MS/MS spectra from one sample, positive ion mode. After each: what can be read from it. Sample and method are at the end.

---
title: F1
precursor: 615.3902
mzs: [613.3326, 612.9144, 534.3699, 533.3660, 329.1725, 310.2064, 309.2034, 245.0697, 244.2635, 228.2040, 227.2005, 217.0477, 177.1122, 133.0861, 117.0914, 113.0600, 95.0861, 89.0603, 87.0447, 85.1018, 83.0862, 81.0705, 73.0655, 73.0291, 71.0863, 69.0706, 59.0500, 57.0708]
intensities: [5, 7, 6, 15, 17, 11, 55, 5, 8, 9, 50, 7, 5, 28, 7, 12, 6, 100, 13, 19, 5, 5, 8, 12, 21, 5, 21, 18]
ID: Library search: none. No confident formula. By mass alone: 133.0861 C6H13O3+, 117.0914 C6H13O2+, 113.0600 C6H9O2+, 95.0861 C7H11+, 89.0603 C4H9O2+, 87.0447 C4H7O2+, 85.1018 C6H13+, 83.0862 C6H11+, 81.0705 C6H9+, 73.0655 C4H9O+, 73.0291 C3H5O2+, 71.0863 C5H11+, 59.0500 C3H7O+. It comes off at 1553 s.

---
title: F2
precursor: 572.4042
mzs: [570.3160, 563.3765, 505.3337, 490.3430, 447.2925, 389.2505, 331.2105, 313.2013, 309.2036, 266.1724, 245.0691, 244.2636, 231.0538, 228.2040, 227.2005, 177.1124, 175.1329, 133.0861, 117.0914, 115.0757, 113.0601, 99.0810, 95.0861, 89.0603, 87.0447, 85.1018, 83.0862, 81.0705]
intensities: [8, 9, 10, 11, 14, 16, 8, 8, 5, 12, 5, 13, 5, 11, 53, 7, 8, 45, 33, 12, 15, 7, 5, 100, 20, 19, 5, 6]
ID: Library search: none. No confident formula. By mass alone: 133.0861 C6H13O3+, 117.0914 C6H13O2+, 115.0757 C6H11O2+, 113.0601 C6H9O2+, 99.0810 C6H11O+, 95.0861 C7H11+, 89.0603 C4H9O2+, 87.0447 C4H7O2+, 85.1018 C6H13+, 83.0862 C6H11+, 81.0705 C6H9+. It comes off at 1554 s.

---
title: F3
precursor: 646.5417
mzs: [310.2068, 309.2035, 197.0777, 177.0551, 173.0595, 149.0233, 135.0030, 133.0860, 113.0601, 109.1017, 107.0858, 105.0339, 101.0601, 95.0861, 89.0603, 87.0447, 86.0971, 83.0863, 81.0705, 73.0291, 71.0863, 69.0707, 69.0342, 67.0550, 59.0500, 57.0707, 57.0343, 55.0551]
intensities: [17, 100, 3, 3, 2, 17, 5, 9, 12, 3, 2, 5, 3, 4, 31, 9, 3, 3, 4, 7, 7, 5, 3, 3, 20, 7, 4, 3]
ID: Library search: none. No confident formula. By mass alone: 113.0601 C6H9O2+, 89.0603 C4H9O2+, 87.0447 C4H7O2+, 73.0291 C3H5O2+, 71.0863 C5H11+, 59.0500 C3H7O+. It comes off at 1554 s.

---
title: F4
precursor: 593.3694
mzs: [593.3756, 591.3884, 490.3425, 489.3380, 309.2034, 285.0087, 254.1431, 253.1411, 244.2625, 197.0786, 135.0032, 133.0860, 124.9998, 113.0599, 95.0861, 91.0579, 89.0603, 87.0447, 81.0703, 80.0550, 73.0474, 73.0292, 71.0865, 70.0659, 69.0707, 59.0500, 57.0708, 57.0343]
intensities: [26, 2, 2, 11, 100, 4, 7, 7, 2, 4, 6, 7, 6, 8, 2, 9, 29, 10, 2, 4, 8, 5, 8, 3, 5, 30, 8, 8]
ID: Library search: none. No confident formula. By mass alone: 113.0599 C6H9O2+, 89.0603 C4H9O2+, 87.0447 C4H7O2+, 69.0707 C5H9+, 59.0500 C3H7O+, 57.0343 C3H5O+. It comes off at 1554 s.

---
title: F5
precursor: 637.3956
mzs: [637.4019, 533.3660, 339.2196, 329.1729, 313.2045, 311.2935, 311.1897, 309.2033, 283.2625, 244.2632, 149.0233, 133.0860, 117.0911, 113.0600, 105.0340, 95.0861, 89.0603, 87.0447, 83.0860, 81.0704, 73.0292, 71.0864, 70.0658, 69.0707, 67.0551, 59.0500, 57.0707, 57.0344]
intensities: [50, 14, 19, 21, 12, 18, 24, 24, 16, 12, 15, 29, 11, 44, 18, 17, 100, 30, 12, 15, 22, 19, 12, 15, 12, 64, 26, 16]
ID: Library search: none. No confident formula. By mass alone: 117.0911 C6H13O2+, 113.0600 C6H9O2+, 95.0861 C7H11+, 89.0603 C4H9O2+, 87.0447 C4H7O2+, 83.0860 C6H11+, 81.0704 C6H9+, 73.0292 C3H5O2+, 71.0864 C5H11+, 70.0658 C4H8N+, 69.0707 C5H9+, 67.0551 C5H7+, 59.0500 C3H7O+, 57.0707 C4H9+. It comes off at 1554 s.

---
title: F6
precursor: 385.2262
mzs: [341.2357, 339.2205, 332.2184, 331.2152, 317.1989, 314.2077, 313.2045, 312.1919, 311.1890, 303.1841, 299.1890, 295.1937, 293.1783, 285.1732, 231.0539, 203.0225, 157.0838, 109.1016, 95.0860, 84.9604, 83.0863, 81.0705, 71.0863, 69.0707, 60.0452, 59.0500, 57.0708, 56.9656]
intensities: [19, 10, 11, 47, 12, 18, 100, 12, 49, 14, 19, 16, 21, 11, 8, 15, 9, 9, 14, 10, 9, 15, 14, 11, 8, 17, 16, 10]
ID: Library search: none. No confident formula. By mass alone: 109.1016 C8H13+, 95.0860 C7H11+, 83.0863 C6H11+, 81.0705 C6H9+, 71.0863 C5H11+, 69.0707 C5H9+, 60.0452 C2H6NO+, 59.0500 C3H7O+. It comes off at 1554 s.

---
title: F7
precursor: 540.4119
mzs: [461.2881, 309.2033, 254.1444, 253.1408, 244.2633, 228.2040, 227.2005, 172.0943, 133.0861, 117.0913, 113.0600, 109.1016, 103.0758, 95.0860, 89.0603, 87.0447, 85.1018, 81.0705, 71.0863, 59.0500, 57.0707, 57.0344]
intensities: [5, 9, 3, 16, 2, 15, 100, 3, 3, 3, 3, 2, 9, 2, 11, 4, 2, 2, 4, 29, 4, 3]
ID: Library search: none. No confident formula. By mass alone: 103.0758 C5H11O2+, 89.0603 C4H9O2+, 59.0500 C3H7O+. It comes off at 1555 s.

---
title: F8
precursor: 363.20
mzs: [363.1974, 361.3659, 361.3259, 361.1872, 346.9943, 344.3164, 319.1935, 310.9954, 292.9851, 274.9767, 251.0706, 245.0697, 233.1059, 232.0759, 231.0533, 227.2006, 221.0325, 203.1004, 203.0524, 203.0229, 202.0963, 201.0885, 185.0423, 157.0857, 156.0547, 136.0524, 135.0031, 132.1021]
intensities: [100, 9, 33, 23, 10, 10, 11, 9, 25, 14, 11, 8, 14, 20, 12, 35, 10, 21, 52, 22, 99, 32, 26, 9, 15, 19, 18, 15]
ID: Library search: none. No confident formula. By mass alone: 132.1021 C6H14NO2+. It comes off at 1556 s.

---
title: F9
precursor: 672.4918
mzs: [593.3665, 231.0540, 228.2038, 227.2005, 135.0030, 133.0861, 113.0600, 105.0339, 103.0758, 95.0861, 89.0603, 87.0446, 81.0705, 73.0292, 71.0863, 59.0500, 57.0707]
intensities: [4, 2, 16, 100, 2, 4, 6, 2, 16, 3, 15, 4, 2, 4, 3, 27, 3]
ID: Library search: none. No confident formula. By mass alone: 113.0600 C6H9O2+, 103.0758 C5H11O2+, 89.0603 C4H9O2+, 59.0500 C3H7O+. It comes off at 1556 s.

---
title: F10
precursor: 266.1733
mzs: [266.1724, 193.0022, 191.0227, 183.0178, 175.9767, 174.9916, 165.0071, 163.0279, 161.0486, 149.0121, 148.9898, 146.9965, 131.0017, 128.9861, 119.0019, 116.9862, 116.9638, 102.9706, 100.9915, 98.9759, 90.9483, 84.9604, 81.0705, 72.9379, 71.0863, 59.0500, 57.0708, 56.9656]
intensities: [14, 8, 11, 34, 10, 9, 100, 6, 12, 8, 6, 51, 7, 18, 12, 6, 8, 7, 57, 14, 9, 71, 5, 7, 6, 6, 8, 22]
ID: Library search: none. No confident formula. By mass alone: 81.0705 C6H9+, 71.0863 C5H11+, 59.0500 C3H7O+. It comes off at 1556 s.

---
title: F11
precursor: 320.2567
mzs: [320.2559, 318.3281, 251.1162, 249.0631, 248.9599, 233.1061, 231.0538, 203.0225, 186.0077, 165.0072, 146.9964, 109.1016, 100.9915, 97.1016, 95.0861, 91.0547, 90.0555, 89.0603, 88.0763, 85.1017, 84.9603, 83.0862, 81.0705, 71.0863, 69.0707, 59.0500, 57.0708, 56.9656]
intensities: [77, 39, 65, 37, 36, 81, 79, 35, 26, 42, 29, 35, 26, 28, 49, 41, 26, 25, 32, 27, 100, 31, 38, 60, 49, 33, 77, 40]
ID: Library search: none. No confident formula. By mass alone: 109.1016 C8H13+, 97.1016 C7H13+, 95.0861 C7H11+, 91.0547 C7H7+, 90.0555 C3H8NO2+, 89.0603 C4H9O2+, 88.0763 C4H10NO+, 85.1017 C6H13+, 83.0862 C6H11+, 81.0705 C6H9+, 71.0863 C5H11+, 69.0707 C5H9+, 59.0500 C3H7O+. It comes off at 1557 s.

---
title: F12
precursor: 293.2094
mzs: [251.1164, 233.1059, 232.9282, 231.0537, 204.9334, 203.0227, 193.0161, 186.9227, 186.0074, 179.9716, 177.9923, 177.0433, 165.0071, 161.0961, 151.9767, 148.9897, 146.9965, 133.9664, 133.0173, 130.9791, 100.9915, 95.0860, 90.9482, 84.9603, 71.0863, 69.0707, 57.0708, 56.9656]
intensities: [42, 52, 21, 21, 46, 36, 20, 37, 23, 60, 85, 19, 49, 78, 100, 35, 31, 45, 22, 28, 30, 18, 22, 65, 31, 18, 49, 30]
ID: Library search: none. No confident formula. By mass alone: 95.0860 C7H11+, 71.0863 C5H11+, 69.0707 C5H9+. It comes off at 1557 s.

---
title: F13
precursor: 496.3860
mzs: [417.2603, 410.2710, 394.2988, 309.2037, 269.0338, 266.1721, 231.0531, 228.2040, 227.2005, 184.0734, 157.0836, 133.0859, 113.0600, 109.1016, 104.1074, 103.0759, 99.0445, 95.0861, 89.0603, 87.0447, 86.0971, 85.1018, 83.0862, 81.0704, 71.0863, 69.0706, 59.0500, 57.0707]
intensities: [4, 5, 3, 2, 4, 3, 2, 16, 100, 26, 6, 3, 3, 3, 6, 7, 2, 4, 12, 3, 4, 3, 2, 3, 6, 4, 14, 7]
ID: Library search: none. No confident formula. By mass alone: 104.1074 C5H14NO+, 103.0759 C5H11O2+, 89.0603 C4H9O2+, 71.0863 C5H11+, 59.0500 C3H7O+, 57.0707 C4H9+. It comes off at 1557 s.

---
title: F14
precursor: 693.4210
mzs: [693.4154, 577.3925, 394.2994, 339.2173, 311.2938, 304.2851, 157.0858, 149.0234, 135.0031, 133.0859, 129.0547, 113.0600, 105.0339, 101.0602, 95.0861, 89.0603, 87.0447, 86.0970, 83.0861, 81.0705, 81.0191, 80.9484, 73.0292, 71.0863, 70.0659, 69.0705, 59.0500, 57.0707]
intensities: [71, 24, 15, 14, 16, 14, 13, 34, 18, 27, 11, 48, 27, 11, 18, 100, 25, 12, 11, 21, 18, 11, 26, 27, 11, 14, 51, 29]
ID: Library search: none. No confident formula. By mass alone: 113.0600 C6H9O2+, 101.0602 C5H9O2+, 95.0861 C7H11+, 89.0603 C4H9O2+, 87.0447 C4H7O2+, 86.0970 C5H12N+, 83.0861 C6H11+, 81.0705 C6H9+, 73.0292 C3H5O2+, 71.0863 C5H11+, 70.0659 C4H8N+, 69.0705 C5H9+, 59.0500 C3H7O+, 57.0707 C4H9+. It comes off at 1557 s.

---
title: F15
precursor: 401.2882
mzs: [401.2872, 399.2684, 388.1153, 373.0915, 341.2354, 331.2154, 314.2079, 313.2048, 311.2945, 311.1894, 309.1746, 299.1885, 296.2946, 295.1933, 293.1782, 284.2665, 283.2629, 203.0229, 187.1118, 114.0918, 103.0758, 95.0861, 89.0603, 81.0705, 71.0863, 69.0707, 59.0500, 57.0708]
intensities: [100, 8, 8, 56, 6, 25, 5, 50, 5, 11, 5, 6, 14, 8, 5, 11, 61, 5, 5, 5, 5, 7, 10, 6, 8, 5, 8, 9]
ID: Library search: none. No confident formula. By mass alone: 114.0918 C6H12NO+, 103.0758 C5H11O2+, 95.0861 C7H11+, 89.0603 C4H9O2+, 81.0705 C6H9+, 71.0863 C5H11+, 69.0707 C5H9+, 59.0500 C3H7O+. It comes off at 1557 s.

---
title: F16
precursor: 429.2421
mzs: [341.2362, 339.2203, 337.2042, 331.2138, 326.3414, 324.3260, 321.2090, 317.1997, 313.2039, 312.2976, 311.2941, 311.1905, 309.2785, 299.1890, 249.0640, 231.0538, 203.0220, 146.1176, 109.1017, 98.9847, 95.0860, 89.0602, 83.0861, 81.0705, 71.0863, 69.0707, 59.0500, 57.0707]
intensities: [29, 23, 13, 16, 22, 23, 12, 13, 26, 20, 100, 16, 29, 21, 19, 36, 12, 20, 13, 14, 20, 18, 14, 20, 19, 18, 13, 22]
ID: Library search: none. No confident formula. By mass alone: 109.1017 C8H13+, 95.0860 C7H11+, 89.0602 C4H9O2+, 83.0861 C6H11+, 81.0705 C6H9+, 71.0863 C5H11+, 69.0707 C5H9+, 57.0707 C4H9+. It comes off at 1558 s.

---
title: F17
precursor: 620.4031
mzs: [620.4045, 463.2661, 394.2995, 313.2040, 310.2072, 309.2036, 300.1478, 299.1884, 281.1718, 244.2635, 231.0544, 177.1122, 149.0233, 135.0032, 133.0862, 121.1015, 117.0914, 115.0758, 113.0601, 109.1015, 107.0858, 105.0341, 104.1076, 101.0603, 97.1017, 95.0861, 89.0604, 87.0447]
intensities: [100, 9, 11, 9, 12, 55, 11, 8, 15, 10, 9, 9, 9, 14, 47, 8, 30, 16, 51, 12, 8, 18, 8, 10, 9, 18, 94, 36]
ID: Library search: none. No confident formula. By mass alone: 133.0862 C6H13O3+, 121.1015 C9H13+, 117.0914 C6H13O2+, 115.0758 C6H11O2+, 113.0601 C6H9O2+, 109.1015 C8H13+, 107.0858 C8H11+, 104.1076 C5H14NO+, 101.0603 C5H9O2+, 97.1017 C7H13+, 95.0861 C7H11+, 89.0604 C4H9O2+, 87.0447 C4H7O2+. It comes off at 1558 s.

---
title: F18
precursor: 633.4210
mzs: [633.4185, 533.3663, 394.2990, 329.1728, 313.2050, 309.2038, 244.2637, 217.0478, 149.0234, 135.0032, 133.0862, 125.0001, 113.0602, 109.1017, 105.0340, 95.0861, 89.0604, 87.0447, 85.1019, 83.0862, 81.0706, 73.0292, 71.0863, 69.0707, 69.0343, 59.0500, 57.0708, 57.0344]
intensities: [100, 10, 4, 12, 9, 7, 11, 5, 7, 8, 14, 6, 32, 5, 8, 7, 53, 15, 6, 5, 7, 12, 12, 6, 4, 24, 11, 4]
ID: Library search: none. No confident formula. By mass alone: 133.0862 C6H13O3+, 113.0602 C6H9O2+, 109.1017 C8H13+, 95.0861 C7H11+, 89.0604 C4H9O2+, 87.0447 C4H7O2+, 85.1019 C6H13+, 83.0862 C6H11+, 81.0706 C6H9+, 73.0292 C3H5O2+, 71.0863 C5H11+, 69.0707 C5H9+, 69.0343 C4H5O+. It comes off at 1558 s.

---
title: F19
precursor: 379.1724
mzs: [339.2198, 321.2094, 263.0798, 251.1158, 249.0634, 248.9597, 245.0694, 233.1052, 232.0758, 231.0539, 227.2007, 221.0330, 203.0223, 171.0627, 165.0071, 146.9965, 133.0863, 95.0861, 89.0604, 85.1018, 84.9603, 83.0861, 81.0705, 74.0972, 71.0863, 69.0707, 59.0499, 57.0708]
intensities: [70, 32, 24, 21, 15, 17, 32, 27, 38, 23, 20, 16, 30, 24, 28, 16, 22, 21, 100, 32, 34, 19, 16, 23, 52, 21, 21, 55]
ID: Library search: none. No confident formula. By mass alone: 133.0863 C6H13O3+, 95.0861 C7H11+, 89.0604 C4H9O2+, 85.1018 C6H13+, 83.0861 C6H11+, 81.0705 C6H9+, 74.0972 C4H12N+, 71.0863 C5H11+, 69.0707 C5H9+, 59.0499 C3H7O+. It comes off at 1558 s.

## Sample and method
Sample origin: Theonella swinhoei
Acquired on: Q Exactive
Study design: Extracts of Theonella swinhoei (white chemotype) sponges from Israel and Japan were analysed by LC-MS to study production of theonellamide peptides. Runs cover whole sponge, separated cell fractions and different extraction or acquisition settings.
Preparation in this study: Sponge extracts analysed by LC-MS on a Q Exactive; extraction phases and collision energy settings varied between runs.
Project: Theonella swinhoei (white chemotype)
Accession: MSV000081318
